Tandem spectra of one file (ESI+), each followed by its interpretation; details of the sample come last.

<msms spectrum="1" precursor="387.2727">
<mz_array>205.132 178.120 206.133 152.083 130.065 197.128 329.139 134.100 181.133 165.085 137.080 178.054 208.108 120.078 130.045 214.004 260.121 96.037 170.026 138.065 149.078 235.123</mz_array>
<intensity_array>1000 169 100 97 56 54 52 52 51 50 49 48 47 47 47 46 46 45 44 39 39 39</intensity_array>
<ion>"" "C9H17NNaO+" "" "" "C9H8N+" "" "" "" "C10H17N2O+" "" "" "" "" "C6H11NNa+" "" "" "" "" "" "" "" ""</ion>
</msms>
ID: The ion is C20H36N4NaO2+. A better scan would help confirm this. RT 224 s.

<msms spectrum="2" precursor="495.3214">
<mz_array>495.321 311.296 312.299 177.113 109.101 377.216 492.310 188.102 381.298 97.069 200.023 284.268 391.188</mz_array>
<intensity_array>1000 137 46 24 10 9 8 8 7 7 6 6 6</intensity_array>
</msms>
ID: Formula candidates: C30H43N2O4+, score 0.10. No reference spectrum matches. RT 541 s.

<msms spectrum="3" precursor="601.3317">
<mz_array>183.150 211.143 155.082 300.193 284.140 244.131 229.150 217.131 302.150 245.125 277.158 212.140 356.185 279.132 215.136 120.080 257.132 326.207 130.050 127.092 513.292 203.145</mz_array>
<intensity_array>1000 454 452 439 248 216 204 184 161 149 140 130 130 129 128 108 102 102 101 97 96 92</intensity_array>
<ion>"C10H19N2O+" "C11H19N2O2+" "C7H11N2O2+" "" "" "" "" "" "" "C9H17N4O4+" "" "" "" "" "" "C8H10N+" "" "" "C5H8NO3+" "" "" ""</ion>
</msms>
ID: C30H45N6O7+; most likely C30H44N6O7 as [M+H]+. No structure assigned. Class: Polypeptides. A better scan would help confirm this. RT 215 s.

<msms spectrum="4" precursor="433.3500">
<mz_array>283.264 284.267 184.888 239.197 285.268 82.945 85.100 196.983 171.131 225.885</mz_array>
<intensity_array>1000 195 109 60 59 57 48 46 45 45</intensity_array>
<ion>"C18H35O2+" "" "" "" "" "" "C6H13+" "" "" ""</ion>
</msms>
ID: Likely 2-[2-[2-(2-hydroxyethoxy)ethoxy]ethoxy]ethyl hexadecanoate, CCCCCCCCCCCCCCCC(=O)OCCOCCOCCOCCO or a close isomer (C24H48O6, [M+H]+). Class: Fatty Acyls. RT 521 s.
Chance of each structure for C24H48O6 [M+H]+: 2-[2-[2-(2-hydroxyethoxy)ethoxy]ethoxy]ethyl hexadecanoate, CCCCCCCCCCCCCCCC(=O)OCCOCCOCCOCCO, p=0.78; something else, p=0.22

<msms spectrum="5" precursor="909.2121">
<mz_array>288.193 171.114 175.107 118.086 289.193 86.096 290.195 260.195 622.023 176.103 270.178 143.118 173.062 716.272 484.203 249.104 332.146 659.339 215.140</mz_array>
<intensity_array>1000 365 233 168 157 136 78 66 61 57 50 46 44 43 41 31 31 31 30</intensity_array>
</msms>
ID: By mass alone: 118.086 C5H12NO2+, 86.096 C5H12N+. Formula: undetermined. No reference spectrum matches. RT 150 s.

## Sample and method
Instrument: maXis
Setting: bioreactor
Treatment: Phenalanocholic acid
Time: 0 h
Data set: Bile Acid Bioreactor Samples
Accession: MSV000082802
